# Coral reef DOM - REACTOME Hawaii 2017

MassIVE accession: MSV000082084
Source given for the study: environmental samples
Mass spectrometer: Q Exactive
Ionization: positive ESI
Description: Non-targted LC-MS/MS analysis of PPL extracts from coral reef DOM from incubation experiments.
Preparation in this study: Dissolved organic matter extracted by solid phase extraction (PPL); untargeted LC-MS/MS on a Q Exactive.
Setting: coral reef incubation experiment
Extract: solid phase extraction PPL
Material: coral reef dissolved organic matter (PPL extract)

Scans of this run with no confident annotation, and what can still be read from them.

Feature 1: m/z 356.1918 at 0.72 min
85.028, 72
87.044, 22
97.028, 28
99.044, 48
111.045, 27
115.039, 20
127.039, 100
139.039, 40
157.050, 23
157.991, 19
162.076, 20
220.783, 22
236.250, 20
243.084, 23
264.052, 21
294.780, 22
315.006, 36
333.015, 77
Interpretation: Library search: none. No confident formula. By mass alone: 139.039 C7H7O3+, 127.039 C6H7O3+, 115.039 C5H7O3+, 111.045 C6H7O2+, 99.044 C5H7O2+, 97.028 C5H5O2+, 87.044 C4H7O2+, 85.028 C4H5O2+.

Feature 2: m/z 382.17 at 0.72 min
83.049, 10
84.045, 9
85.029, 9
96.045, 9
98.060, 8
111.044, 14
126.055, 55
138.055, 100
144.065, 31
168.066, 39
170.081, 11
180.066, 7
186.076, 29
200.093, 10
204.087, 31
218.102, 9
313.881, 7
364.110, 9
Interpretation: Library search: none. No confident formula. By mass alone: 170.081 C8H12NO3+, 168.066 C8H10NO3+, 144.065 C6H10NO3+, 138.055 C7H8NO2+, 126.055 C6H8NO2+, 111.044 C6H7O2+, 98.060 C5H8NO+, 96.045 C5H6NO+, 85.029 C4H5O2+, 84.045 C4H6NO+, 83.049 C5H7O+.

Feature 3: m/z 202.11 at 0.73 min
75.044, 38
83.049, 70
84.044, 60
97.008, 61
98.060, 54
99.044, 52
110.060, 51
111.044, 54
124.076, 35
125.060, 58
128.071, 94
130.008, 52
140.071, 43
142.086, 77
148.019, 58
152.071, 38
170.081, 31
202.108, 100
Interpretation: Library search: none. No confident formula.

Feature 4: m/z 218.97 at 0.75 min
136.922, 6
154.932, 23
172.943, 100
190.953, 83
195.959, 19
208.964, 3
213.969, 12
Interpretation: Reads as inorganic or metal-containing ion. (p = 0.80)

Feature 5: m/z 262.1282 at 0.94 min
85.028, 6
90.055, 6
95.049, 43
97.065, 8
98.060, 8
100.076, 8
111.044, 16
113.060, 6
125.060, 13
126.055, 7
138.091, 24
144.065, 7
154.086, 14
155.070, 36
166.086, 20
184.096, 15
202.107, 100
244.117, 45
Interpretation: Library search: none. No confident formula. By mass alone: 155.070 C8H11O3+, 144.065 C6H10NO3+, 138.091 C8H12NO+, 126.055 C6H8NO2+, 125.060 C7H9O2+, 113.060 C6H9O2+, 111.044 C6H7O2+, 100.076 C5H10NO+, 98.060 C5H8NO+, 97.065 C6H9O+, 95.049 C6H7O+, 90.055 C3H8NO2+, 85.028 C4H5O2+.

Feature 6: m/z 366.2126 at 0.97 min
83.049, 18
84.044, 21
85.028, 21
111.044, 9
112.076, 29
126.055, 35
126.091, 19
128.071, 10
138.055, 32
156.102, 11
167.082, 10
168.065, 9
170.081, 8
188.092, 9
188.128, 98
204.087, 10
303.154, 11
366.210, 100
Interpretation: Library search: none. No confident formula. By mass alone: 167.082 C8H11N2O2+, 156.102 C8H14NO2+, 138.055 C7H8NO2+, 128.071 C6H10NO2+, 126.091 C7H12NO+, 126.055 C6H8NO2+, 112.076 C6H10NO+, 111.044 C6H7O2+, 85.028 C4H5O2+, 84.044 C4H6NO+, 83.049 C5H7O+.

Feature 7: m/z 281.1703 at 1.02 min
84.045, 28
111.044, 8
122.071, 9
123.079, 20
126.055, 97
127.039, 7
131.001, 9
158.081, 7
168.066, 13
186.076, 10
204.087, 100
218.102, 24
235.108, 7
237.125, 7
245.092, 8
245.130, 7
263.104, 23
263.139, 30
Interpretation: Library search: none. No confident formula. By mass alone: 122.071 C6H8N3+, 84.045 C4H6NO+.

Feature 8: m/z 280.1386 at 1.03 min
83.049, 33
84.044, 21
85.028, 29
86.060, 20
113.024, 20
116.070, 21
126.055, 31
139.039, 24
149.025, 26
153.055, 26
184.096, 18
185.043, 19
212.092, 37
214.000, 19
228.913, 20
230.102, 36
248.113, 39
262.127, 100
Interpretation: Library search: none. No confident formula. By mass alone: 126.055 C6H8NO2+, 86.060 C4H8NO+, 85.028 C4H5O2+, 84.044 C4H6NO+, 83.049 C5H7O+.
